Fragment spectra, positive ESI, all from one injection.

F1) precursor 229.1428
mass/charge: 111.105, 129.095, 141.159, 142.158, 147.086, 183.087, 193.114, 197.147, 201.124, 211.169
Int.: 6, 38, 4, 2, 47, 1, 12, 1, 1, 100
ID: Tentative composition C12H21O4+. A better scan would help confirm this. Some main peaks are unassigned, so the spectrum may be mixed. RT = 7.0 min

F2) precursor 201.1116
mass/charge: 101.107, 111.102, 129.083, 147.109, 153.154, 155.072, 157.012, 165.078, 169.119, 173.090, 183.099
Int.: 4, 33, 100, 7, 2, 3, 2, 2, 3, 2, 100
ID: Tentative composition C10H17O4+. A better scan would help confirm this. RT = 7.0 min

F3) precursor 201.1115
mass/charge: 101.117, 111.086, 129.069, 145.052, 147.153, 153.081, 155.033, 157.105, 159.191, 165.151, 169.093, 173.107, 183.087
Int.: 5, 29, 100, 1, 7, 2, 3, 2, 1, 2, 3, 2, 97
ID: Tentative composition C10H17O4+. A better scan would help confirm this. Some main peaks are unassigned, so the spectrum may be mixed. RT = 7.1 min

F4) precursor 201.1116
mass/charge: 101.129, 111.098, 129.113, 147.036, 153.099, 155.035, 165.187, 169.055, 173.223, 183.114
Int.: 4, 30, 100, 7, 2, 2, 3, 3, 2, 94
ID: Tentative composition C10H17O4+. A better scan would help confirm this. Some main peaks are unassigned, so the spectrum may be mixed. RT = 7.0 min

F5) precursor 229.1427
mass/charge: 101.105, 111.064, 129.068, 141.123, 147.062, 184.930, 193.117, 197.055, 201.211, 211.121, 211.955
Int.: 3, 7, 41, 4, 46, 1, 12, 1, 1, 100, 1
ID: Composition C12H21O4+; not identified further. A better scan would help confirm this. Some main peaks are unassigned, so the spectrum may be mixed. RT = 7.0 min

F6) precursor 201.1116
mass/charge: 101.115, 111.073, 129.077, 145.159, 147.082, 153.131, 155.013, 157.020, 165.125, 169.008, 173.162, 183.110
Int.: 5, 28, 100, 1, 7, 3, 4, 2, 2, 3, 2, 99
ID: Tentative composition C10H17O4+. A better scan would help confirm this. Some main peaks are unassigned, so the spectrum may be mixed. RT = 7.0 min

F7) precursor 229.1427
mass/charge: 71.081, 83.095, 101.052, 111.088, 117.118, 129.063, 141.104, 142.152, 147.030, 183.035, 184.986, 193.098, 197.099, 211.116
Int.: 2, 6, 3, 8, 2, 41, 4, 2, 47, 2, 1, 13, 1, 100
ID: Tentative composition C12H21O4+. A better scan would help confirm this. Some main peaks are unassigned, so the spectrum may be mixed. RT = 7.1 min

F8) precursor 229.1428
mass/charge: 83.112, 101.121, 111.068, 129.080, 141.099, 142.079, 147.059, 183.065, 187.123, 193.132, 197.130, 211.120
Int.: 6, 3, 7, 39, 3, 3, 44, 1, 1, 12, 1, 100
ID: Tentative composition C12H21O4+. A better scan would help confirm this. Some main peaks are unassigned, so the spectrum may be mixed. RT = 7.0 min

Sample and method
MS platform: LTQ Orbitrap Velos (Thermo Scientific)
Run details: run type: pooled QC
Data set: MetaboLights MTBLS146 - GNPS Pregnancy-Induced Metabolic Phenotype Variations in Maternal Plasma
Tags: Homo sapiens
Repository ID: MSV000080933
